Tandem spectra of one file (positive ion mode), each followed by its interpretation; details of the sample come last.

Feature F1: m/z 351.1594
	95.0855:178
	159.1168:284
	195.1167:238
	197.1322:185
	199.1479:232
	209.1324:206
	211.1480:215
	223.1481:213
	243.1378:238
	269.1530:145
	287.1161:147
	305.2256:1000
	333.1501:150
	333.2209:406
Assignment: Precursor loses H2O to 333.1501. Fragments with one fitting formula: 159.1168 C12H15+, 95.0855 C7H11+. RT 4.4 min.

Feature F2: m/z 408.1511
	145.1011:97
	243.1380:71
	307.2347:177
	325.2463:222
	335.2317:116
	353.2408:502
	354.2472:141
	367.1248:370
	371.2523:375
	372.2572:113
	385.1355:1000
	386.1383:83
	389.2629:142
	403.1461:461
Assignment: Fragments with one fitting formula: 145.1011 C11H13+. RT 4.4 min.

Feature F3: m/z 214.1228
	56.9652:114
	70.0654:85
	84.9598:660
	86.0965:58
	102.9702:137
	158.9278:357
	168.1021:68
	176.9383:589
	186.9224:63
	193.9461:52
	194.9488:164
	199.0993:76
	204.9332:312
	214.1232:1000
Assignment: Fragments with one fitting formula: 70.0654 C4H8N+. RT 1.4 min.

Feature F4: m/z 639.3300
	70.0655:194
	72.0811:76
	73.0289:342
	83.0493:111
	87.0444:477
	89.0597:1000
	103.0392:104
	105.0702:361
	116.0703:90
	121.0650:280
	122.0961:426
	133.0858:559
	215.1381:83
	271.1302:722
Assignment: Fragments with one fitting formula: 122.0961 C8H12N+, 121.0650 C8H9O+, 116.0703 C5H10NO2+, 105.0702 C8H9+, 103.0392 C4H7O3+, 89.0597 C4H9O2+, 87.0444 C4H7O2+, 83.0493 C5H7O+, 73.0289 C3H5O2+, 72.0811 C4H10N+, 70.0655 C4H8N+. Often a marker: 89.0597 (polyethylene glycol unit), 70.0655 (proline immonium); isomers are possible. RT 2.9 min.

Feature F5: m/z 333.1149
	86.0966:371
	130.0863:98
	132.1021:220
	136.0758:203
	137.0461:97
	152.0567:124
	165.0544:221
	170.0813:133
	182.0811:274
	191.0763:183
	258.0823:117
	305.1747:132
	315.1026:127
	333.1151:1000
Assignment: Precursor loses C2H5NO2 to 258.0823. Fragments with one fitting formula: 132.1021 C6H14NO2+, 130.0863 C6H12NO2+, 86.0966 C5H12N+. Often a marker: 86.0966 (leucine or isoleucine immonium); isomers are possible. RT 0.4 min.

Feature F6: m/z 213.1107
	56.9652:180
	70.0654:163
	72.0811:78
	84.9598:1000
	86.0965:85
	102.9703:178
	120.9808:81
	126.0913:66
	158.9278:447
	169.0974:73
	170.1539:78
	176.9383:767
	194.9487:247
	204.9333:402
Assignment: Fragments with one fitting formula: 72.0811 C4H10N+, 70.0654 C4H8N+. Often a marker: 70.0654 (proline immonium); isomers are possible. RT 1.4 min.

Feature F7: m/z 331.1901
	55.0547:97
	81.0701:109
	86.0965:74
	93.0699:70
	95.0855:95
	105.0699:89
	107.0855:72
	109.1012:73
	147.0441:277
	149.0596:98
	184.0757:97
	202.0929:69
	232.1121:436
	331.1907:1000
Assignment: Fragments with one fitting formula: 109.1012 C8H13+, 107.0855 C8H11+, 105.0699 C8H9+, 95.0855 C7H11+, 93.0699 C7H9+, 86.0965 C5H12N+, 81.0701 C6H9+, 55.0547 C4H7+. RT 3.9 min.

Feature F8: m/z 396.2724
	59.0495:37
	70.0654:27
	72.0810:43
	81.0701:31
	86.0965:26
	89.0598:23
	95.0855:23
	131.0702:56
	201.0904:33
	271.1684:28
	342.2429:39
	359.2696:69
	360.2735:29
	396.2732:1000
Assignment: Fragments with one fitting formula: 95.0855 C7H11+, 89.0598 C4H9O2+, 86.0965 C5H12N+, 81.0701 C6H9+, 72.0810 C4H10N+, 70.0654 C4H8N+, 59.0495 C3H7O+. Often a marker: 89.0598 (polyethylene glycol unit), 86.0965 (leucine or isoleucine immonium), 70.0654 (proline immonium); isomers are possible. RT 3.9 min.

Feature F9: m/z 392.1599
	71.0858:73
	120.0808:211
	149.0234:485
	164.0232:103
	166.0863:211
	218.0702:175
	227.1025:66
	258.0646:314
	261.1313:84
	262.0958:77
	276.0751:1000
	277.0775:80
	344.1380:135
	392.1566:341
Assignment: Fragments with one fitting formula: 120.0808 C8H10N+, 71.0858 C5H11+. Often a marker: 120.0808 (phenylalanine immonium); isomers are possible. RT 0.6 min.

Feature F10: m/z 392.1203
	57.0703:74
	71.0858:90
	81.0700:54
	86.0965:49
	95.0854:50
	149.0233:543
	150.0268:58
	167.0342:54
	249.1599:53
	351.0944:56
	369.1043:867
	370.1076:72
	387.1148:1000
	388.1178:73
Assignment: Fragments with one fitting formula: 95.0854 C7H11+, 81.0700 C6H9+, 71.0858 C5H11+, 57.0703 C4H9+. RT 4.2 min.

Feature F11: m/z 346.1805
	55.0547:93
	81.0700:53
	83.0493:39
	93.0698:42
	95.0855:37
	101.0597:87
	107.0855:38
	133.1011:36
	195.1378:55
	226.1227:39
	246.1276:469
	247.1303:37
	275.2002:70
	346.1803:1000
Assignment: Formula candidates: C23H24NO2+ 0.61. If right, neutral C23H23NO2, [M+H]+. If C23H24NO2+: main product ions: 246.1276 C18H16N+, 226.1227 C15H16NO+, 107.0855 C8H11+, 101.0597 C5H9O2+, 95.0855 C7H11+, 93.0698 C7H9+, 83.0493 C5H7O+, 81.0700 C6H9+, 55.0547 C4H7+. RT 4.2 min.

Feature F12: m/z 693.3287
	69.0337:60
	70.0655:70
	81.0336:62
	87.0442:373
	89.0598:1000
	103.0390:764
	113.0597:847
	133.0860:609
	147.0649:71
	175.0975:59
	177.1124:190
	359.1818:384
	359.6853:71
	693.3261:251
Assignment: Fragments with one fitting formula: 113.0597 C6H9O2+, 103.0390 C4H7O3+, 89.0598 C4H9O2+, 87.0442 C4H7O2+, 81.0336 C5H5O+, 70.0655 C4H8N+, 69.0337 C4H5O+. Often a marker: 89.0598 (polyethylene glycol unit); isomers are possible. RT 3.2 min.

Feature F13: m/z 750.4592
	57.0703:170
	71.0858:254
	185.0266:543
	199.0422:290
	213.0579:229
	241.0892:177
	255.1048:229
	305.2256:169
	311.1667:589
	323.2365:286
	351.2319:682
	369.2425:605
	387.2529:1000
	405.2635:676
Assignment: Formula candidates: C44H64NO9+ 0.09. Fragments with one fitting formula: 71.0858 C5H11+, 57.0703 C4H9+. RT 4.4 min.

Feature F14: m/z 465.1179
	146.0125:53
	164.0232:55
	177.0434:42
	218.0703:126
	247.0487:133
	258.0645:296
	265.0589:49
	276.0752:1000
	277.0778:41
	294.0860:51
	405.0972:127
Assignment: Precursor loses C2H4O2 to 405.0972. RT 0.6 min.

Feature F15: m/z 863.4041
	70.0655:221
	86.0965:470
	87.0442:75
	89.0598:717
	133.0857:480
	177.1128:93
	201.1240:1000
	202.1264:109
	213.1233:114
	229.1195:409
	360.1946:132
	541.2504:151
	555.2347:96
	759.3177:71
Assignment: Fragments with one fitting formula: 89.0598 C4H9O2+, 87.0442 C4H7O2+, 86.0965 C5H12N+, 70.0655 C4H8N+. Often a marker: 89.0598 (polyethylene glycol unit), 86.0965 (leucine or isoleucine immonium), 70.0655 (proline immonium); isomers are possible. RT 2.9 min.

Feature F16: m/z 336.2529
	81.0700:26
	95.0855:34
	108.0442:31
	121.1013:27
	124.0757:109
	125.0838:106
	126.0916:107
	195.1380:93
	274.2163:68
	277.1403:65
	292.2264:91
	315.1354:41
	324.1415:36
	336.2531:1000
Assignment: Ion formula probably C20H34NO3+. RT 4.0 min.
Fragment ions: 81.0700 C6H9+; 95.0855 C7H11+; 108.0442 C6H6NO+; 121.1013 C9H13+; 124.0757 C7H10NO+; 126.0916 C7H12NO+; 195.1380 C12H19O2+; 274.2163 C18H28NO+ (C2H6O2 lost); 292.2264 C18H30NO2+ (C2H4O lost); 336.2531 C20H34NO3+ precursor

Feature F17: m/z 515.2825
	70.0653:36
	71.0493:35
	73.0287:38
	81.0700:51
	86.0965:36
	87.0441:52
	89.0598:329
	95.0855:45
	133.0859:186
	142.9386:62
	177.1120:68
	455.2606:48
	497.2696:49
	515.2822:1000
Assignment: Formula candidates: C21H43N2O12+ 0.17. Precursor loses C2H4O2 to 455.2606. Fragments with one fitting formula: 95.0855 C7H11+, 89.0598 C4H9O2+, 87.0441 C4H7O2+, 86.0965 C5H12N+, 81.0700 C6H9+, 73.0287 C3H5O2+, 71.0493 C4H7O+, 70.0653 C4H8N+. Often a marker: 89.0598 (polyethylene glycol unit); isomers are possible. RT 4.1 min.

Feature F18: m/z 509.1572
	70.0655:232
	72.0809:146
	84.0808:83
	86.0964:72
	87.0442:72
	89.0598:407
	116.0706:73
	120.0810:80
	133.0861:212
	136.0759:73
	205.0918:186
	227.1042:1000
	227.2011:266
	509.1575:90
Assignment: Fragments with one fitting formula: 136.0759 C8H10NO+, 120.0810 C8H10N+, 116.0706 C5H10NO2+, 89.0598 C4H9O2+, 87.0442 C4H7O2+, 86.0964 C5H12N+, 84.0808 C5H10N+, 72.0809 C4H10N+, 70.0655 C4H8N+. Often a marker: 89.0598 (polyethylene glycol unit), 70.0655 (proline immonium); isomers are possible. RT 2.6 min.

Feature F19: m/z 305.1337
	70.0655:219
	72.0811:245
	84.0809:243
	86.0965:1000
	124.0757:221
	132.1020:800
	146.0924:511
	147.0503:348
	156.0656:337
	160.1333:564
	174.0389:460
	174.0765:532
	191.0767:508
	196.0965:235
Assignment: Ion formula probably C12H21N2O7+. RT 0.4 min.
Fragment ions: 70.0655 C4H8N+; 72.0811 C4H10N+; 84.0809 C5H10N+; 86.0965 C5H12N+; 124.0757 C7H10NO+; 132.1020 C6H14NO2+; 156.0656 C7H10NO3+; 160.1333 C8H18NO2+; 174.0389 C6H8NO5+; 174.0765 C7H12NO4+; 196.0965 C10H14NO3+
Possible structures for C12H20N2O7 [M+H]+ (probability): dysiherbaine, CNC1C(O)COC2CC(CC(N)C(=O)O)(C(=O)O)OC21, p=0.10; Deoxyfructosazine, OCC(O)C(O)Cc1cnc(C(O)C(O)C(O)CO)cn1, p=0.07; CC(C)CC(NC(=O)C(N)CC(C(=O)O)C(=O)O)C(=O)O, p=0.04; something else, p=0.79

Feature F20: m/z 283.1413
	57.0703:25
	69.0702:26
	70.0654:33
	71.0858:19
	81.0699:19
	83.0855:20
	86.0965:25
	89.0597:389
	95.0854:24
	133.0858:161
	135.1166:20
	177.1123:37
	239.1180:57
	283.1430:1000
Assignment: Ion formula probably C12H24KN2O3+. This ion alone may not settle the call. RT 2.3 min.
Fragment ions: 57.0703 C4H9+; 69.0702 C5H9+; 70.0654 C4H8N+; 71.0858 C5H11+; 81.0699 C6H9+; 83.0855 C6H11+; 86.0965 C5H12N+; 95.0854 C7H11+; 135.1166 C10H15+; 283.1430 C12H24KN2O3+ precursor

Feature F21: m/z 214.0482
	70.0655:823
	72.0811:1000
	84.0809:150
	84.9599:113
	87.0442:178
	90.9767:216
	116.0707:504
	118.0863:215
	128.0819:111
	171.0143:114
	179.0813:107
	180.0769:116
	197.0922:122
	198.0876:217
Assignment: Precursor loses H3PO4 to 116.0707. Fragments with one fitting formula: 118.0863 C5H12NO2+, 116.0707 C5H10NO2+, 87.0442 C4H7O2+, 72.0811 C4H10N+, 70.0655 C4H8N+. Often a marker: 70.0655 (proline immonium); isomers are possible. RT 0.3 min.

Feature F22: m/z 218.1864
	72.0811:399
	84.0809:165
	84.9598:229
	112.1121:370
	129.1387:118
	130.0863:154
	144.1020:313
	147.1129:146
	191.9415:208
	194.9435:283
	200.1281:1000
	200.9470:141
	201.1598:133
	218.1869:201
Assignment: Ion formula probably C10H24N3O2+. RT 0.2 min.

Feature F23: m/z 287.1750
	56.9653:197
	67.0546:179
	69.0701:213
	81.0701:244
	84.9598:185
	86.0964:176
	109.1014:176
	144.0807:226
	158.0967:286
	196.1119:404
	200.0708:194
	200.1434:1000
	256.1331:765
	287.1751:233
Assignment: Ion formula probably C17H23N2O2+. RT 3.9 min.
Fragment ions: 67.0546 C5H7+; 69.0701 C5H9+; 81.0701 C6H9+; 86.0964 C5H12N+; 109.1014 C8H13+; 144.0807 C10H10N+; 158.0967 C11H12N+; 196.1119 C14H14N+ (C3H9NO2 lost); 200.0708 C12H10NO2+ (C5H13N lost); 200.1434 C14H18N+ (C3H5NO2 lost); 256.1331 C16H18NO2+ (CH5N lost); 287.1751 C17H23N2O2+ precursor
Possible structures for C17H22N2O2 [M+H]+ (probability): CNC(Cc1c[nH]c2cccc(CC=C(C)C)c12)C(=O)O, p=0.15; COC(=O)C1Cc2c([nH]c3ccccc23)C(CC(C)C)N1, p=0.06; CNC(Cc1c[nH]c2c(CC=C(C)C)cccc12)C(=O)O (in silico), p=0.03; something else, p=0.76

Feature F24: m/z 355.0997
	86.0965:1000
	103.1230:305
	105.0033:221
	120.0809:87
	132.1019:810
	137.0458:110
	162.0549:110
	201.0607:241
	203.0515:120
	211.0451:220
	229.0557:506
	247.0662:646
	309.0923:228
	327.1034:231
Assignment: Formula candidates: C12H15N6O7+ 0.65. If right, neutral C12H14N6O7, [M+H]+. If C12H15N6O7+: fragments: 327.1034 C11H15N6O6+, 247.0662 C7H11N4O6+, 229.0557 C7H9N4O5+, 211.0451 C7H7N4O4+, 201.0607 C6H9N4O4+, 162.0549 C9H8NO2+, 137.0458 C5H5N4O+, 120.0809 C8H10N+. RT 0.4 min.

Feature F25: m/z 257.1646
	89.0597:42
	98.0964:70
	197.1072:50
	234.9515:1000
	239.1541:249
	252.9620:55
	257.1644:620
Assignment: Precursor loses H2O to 239.1541. Fragments with one fitting formula: 98.0964 C6H12N+. RT 1.4 min.

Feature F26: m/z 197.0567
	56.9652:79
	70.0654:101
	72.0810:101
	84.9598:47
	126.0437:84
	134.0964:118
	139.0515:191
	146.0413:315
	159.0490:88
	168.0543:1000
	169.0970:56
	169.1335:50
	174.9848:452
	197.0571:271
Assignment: Fragments with one fitting formula: 70.0654 C4H8N+. RT 1.4 min.

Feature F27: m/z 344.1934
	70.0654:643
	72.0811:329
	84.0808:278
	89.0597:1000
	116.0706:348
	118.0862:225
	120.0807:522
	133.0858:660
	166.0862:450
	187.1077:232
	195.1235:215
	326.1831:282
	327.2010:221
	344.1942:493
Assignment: Precursor loses H2O to 326.1831. Fragments with one fitting formula: 120.0807 C8H10N+, 118.0862 C5H12NO2+, 116.0706 C5H10NO2+, 89.0597 C4H9O2+, 84.0808 C5H10N+, 72.0811 C4H10N+, 70.0654 C4H8N+. Often a marker: 120.0807 (phenylalanine immonium), 89.0597 (polyethylene glycol unit), 84.0808 (lysine or pipecolate immonium); isomers are possible. RT 0.5 min.

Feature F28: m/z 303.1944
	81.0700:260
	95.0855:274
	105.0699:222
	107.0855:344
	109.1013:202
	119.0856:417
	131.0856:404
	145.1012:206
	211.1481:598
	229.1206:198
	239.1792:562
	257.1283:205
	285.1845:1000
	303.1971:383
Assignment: Precursor loses H2O to 285.1845, CH2O2 + H2O to 239.1792. Fragments with one fitting formula: 145.1012 C11H13+, 131.0856 C10H11+, 119.0856 C9H11+, 109.1013 C8H13+, 107.0855 C8H11+, 105.0699 C8H9+, 95.0855 C7H11+, 81.0700 C6H9+. RT 3.4 min.

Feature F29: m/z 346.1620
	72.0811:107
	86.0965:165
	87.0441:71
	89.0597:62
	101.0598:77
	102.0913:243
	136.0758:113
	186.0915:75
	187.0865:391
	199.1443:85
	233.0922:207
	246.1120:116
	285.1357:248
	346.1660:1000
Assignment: Fragments with one fitting formula: 136.0758 C8H10NO+, 101.0598 C5H9O2+, 89.0597 C4H9O2+, 87.0441 C4H7O2+, 86.0965 C5H12N+, 72.0811 C4H10N+. Often a marker: 136.0758 (tyrosine immonium), 89.0597 (polyethylene glycol unit), 86.0965 (leucine or isoleucine immonium); isomers are possible. RT 1.1 min.

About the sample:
Organism: Homo sapiens
Instrument: Q Exactive
Study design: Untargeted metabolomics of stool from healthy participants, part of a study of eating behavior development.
Extract: ethanol-water (9:1)
Material: stool
Method: C18 RP-UHPLC, Q Exactive, positive mode
Clinical group: healthy
Study: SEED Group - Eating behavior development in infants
Keywords: Metabolomics
MassIVE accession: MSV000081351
